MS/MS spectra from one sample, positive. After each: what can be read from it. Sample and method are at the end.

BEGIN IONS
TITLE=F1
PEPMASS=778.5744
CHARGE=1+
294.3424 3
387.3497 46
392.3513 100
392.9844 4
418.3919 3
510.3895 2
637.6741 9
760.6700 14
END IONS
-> Ion formula probably C45H81NO7P+. Retention 59.0 min.
Annotated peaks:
- 387.3497 C26H45NO+•
- 392.3513 C25H46NO2+

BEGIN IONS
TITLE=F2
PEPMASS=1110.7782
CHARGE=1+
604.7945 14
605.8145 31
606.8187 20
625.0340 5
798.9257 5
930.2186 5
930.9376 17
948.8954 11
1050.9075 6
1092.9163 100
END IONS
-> Ion formula probably C58H110NO18+. What was isolated is the M+2 isotope of that ion. Retention 59.0 min.

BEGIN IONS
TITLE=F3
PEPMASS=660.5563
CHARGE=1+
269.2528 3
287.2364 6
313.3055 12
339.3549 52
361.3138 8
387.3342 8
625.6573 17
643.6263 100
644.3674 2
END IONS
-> The ion is C41H74NO5+. A better scan would help confirm this. Some main peaks are unassigned, so the spectrum may be mixed. Retention 59.0 min.

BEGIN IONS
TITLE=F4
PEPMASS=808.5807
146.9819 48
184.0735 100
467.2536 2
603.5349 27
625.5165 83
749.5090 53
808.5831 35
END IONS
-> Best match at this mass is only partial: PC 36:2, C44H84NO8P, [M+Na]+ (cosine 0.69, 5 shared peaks). Mass differences fit C3H9N to 749.5090. Retention 59.3 min.

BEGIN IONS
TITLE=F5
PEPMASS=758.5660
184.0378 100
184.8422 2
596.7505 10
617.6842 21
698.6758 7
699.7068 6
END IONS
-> A weak lead: PC 34:2, C42H80NO8P, [M+H]+. A better scan would help confirm this. (p = 0.69). Retention 59.4 min.
Annotated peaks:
- 184.0378 C4H11NO5P+

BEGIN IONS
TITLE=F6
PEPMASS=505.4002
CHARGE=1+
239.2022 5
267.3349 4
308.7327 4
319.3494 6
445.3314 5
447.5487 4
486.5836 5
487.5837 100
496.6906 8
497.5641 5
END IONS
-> Ion formula probably C30H53N2O4+. A better scan would help confirm this. Some main peaks are unassigned, so the spectrum may be mixed. Retention 59.5 min.

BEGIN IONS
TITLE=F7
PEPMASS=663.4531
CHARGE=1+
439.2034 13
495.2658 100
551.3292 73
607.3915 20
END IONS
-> Likely Tris(2,4-di-tert-butylphenyl)phosphate, CC(C)(C)c1ccc(OP(=O)(Oc2ccc(C(C)(C)C)cc2C(C)(C)C)Oc2ccc(C(C)(C)C)cc2C(C)(C)C)c(C(C)(C)C)c1 (C42H63O4P, [M+H]+). (p = 0.80). Retention 59.5 min.
Annotated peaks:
- 439.2034 C26H32O4P+
- 495.2658 C30H40O4P+
- 551.3292 C34H48O4P+
- 607.3915 C38H56O4P+ (C4H8 lost)
Possible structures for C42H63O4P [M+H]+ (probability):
- Tris(2,4-di-tert-butylphenyl)phosphate, CC(C)(C)c1ccc(OP(=O)(Oc2ccc(C(C)(C)C)cc2C(C)(C)C)Oc2ccc(C(C)(C)C)cc2C(C)(C)C)c(C(C)(C)C)c1, p=0.80
- tris(3,5-ditert-butylphenyl) phosphate, CC(C)(C)c1cc(OP(=O)(Oc2cc(C(C)(C)C)cc(C(C)(C)C)c2)Oc2cc(C(C)(C)C)cc(C(C)(C)C)c2)cc(C(C)(C)C)c1, p=0.04
- other, p=0.16

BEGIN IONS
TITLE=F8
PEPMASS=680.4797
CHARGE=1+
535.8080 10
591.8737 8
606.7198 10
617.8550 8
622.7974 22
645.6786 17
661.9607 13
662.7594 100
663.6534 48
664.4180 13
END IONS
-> Ion formula probably C42H67NO4P+. This ion alone may not settle the call. Some main peaks are unassigned, so the spectrum may be mixed. Retention 59.6 min.

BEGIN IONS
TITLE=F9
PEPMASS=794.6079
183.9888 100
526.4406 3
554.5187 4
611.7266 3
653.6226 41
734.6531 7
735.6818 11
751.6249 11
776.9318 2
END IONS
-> Ion formula probably C46H85NO7P+. A better scan would help confirm this. Retention 59.7 min.

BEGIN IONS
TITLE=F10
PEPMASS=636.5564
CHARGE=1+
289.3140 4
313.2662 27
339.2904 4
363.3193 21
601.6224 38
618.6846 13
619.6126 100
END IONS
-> Reads as inorganic or metal-containing ion. (p = 0.80). Retention 60.0 min.

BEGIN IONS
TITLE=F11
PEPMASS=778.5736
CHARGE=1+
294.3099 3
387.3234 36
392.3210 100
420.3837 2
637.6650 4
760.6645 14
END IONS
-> The ion is C45H81NO7P+. Class: Glycerophospholipids. A better scan would help confirm this. (p = 0.97). Retention 60.0 min.
Annotated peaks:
- 387.3234 C26H43O2+

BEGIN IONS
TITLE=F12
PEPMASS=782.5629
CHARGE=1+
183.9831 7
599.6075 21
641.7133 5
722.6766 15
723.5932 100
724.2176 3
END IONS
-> The ion is C42H82NNaO8P+. A better scan would help confirm this. Retention 60.1 min.

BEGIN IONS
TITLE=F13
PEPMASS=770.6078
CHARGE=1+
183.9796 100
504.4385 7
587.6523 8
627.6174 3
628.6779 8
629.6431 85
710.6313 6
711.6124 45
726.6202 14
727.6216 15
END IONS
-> A weak lead: PC O-36:3, C44H84NO7P, [M+H]+. A better scan would help confirm this. (p = 0.60). Retention 60.2 min.
Annotated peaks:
- 587.6523 C42H83+

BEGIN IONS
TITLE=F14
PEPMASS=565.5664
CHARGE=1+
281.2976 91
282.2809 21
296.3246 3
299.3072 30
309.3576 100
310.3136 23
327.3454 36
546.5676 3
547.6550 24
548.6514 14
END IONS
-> Ion formula probably C36H73N2O2+. Some main peaks are unassigned, so the spectrum may be mixed. Retention 60.2 min.

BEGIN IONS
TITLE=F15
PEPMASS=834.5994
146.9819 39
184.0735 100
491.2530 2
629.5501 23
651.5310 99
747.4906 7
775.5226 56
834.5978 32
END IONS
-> Ion formula probably C48H85NO8P+. The call may need more than this one scan. (p = 0.52). Retention 60.3 min.
Annotated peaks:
- 184.0735 C5H15NO4P+
- 629.5501 C41H73O4+
- 775.5226 C45H76O8P+ (C3H9N lost)
- 834.5978 C48H85NO8P+ (precursor)

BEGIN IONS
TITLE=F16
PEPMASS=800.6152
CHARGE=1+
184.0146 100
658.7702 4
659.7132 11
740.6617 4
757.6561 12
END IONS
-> Ion formula probably C45H87NO8P+. A better scan would help confirm this. (p = 0.76). Retention 60.7 min.
Annotated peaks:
- 184.0146 C7H7NO3P+

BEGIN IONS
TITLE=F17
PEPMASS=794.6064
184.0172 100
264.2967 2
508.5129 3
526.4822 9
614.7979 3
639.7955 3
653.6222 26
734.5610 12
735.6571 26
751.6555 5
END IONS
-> Ion formula probably C46H85NO7P+. A better scan would help confirm this. Retention 60.7 min.

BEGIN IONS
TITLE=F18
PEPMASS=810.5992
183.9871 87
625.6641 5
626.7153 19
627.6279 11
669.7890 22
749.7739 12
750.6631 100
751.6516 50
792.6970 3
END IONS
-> Ion formula probably C46H85NO8P+. A better scan would help confirm this. Some main peaks are unassigned, so the spectrum may be mixed. Retention 60.8 min.

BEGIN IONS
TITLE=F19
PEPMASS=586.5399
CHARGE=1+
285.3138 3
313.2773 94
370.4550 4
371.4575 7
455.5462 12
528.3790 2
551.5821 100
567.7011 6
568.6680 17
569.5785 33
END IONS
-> The ion is C35H72NO5+. Some main peaks are unassigned, so the spectrum may be mixed. Retention 60.9 min.

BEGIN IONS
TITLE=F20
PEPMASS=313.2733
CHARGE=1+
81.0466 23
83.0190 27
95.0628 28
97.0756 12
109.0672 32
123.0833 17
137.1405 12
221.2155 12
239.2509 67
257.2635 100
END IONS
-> The ion is C19H37O3+. A better scan would help confirm this. Some main peaks are unassigned, so the spectrum may be mixed. Retention 60.9 min.

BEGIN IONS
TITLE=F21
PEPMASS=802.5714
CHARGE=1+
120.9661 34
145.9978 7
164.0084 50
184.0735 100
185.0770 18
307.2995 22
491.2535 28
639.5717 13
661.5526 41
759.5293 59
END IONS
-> Ion formula probably C45H82NNaO7P+. Class: Glycerophospholipids. (p = 0.88). Retention 60.9 min.
Annotated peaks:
- 145.9978 C2H6NNaO3P+
- 164.0084 C2H8NNaO4P+
- 307.2995 C21H39O+
- 491.2535 C25H41NaO6P+
- 661.5526 C43H74NaO3+
- 759.5293 C43H77NaO7P+ (C2H5N lost)

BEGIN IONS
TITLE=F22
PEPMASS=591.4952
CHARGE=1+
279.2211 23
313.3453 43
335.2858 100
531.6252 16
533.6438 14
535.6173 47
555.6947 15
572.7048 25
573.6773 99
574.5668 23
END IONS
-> Ion formula probably C35H68NaO5+. A better scan would help confirm this. Retention 61.0 min.

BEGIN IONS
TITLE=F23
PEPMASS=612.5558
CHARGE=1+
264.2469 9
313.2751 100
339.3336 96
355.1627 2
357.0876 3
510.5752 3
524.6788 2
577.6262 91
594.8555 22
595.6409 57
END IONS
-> C37H74NO5+; most likely C37H70O5 as [M+NH4]+. No structure assigned. Retention 61.1 min.

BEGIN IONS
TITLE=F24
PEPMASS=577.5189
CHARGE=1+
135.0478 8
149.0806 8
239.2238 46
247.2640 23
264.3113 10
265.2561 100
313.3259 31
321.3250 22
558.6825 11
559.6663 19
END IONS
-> The ion is C37H69O4+. A better scan would help confirm this. Some main peaks are unassigned, so the spectrum may be mixed. Retention 61.1 min.

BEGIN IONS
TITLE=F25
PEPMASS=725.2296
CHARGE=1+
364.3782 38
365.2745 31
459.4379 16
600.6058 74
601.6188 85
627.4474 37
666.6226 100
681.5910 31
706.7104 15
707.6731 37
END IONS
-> Ion formula probably C33H41O18+. Some main peaks are unassigned, so the spectrum may be mixed. Retention 61.1 min.

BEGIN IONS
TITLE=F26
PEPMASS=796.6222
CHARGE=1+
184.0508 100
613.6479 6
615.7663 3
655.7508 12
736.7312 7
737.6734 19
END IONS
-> A weak lead: PC 38:2, C46H88NO8P, [M+H-H2O]+. A better scan would help confirm this. (p = 0.61). Retention 61.1 min.
Annotated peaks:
- 184.0508 C12H8O2+•

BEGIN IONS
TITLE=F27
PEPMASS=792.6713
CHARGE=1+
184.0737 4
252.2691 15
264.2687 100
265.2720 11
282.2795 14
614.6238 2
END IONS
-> A weak lead: HexCer 42:2;O2, C48H91NO8, [M+H-H2O]+. (p = 0.70). Retention 61.2 min.
Annotated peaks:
- 252.2691 C17H34N+
- 264.2687 C18H34N+
- 282.2795 C18H36NO+

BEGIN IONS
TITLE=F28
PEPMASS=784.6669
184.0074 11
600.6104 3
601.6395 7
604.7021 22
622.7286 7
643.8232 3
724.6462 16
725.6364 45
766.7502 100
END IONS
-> The ion is C46H90NO8+. A better scan would help confirm this. Some main peaks are unassigned, so the spectrum may be mixed. Retention 61.2 min.

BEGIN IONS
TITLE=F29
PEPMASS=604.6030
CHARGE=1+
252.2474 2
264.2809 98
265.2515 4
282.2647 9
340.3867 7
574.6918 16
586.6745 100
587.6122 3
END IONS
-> Ion formula probably C40H78NO2+. A better scan would help confirm this. Some main peaks are unassigned, so the spectrum may be mixed. Retention 61.3 min.

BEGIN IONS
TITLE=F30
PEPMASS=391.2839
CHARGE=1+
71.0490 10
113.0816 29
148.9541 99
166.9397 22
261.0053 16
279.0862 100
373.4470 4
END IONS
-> Ion formula probably C24H39O4+. A better scan would help confirm this. Some main peaks are unassigned, so the spectrum may be mixed. Retention 61.4 min.

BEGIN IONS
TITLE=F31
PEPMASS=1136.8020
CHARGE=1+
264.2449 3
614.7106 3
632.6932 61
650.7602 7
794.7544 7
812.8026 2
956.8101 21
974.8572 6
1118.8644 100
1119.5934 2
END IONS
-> Ion formula probably C60H114NO18+. This ion alone may not settle the call. Some main peaks are unassigned, so the spectrum may be mixed. Retention 61.4 min.

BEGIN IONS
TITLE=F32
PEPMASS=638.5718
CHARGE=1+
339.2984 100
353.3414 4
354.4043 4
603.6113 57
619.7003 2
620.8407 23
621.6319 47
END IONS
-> Ion formula probably C39H76NO5+. A better scan would help confirm this. Some main peaks are unassigned, so the spectrum may be mixed. Retention 61.5 min.

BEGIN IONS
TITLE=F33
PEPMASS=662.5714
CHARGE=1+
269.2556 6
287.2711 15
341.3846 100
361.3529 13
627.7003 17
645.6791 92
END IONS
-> Ion formula probably C41H76NO5+. A better scan would help confirm this. Some main peaks are unassigned, so the spectrum may be mixed. Retention 61.5 min.

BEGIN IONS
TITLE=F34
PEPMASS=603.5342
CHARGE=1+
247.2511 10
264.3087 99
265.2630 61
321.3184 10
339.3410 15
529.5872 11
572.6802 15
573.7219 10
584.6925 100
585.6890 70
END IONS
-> Ion formula probably C39H71O4+. A better scan would help confirm this. Some main peaks are unassigned, so the spectrum may be mixed. Retention 61.6 min.

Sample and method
Sample origin: Homo sapiens
Acquired on: LTQ Orbitrap Velos
Material: primary lung fibroblasts
Treatment: mock infection (no virus)
Time: 0 h
Method: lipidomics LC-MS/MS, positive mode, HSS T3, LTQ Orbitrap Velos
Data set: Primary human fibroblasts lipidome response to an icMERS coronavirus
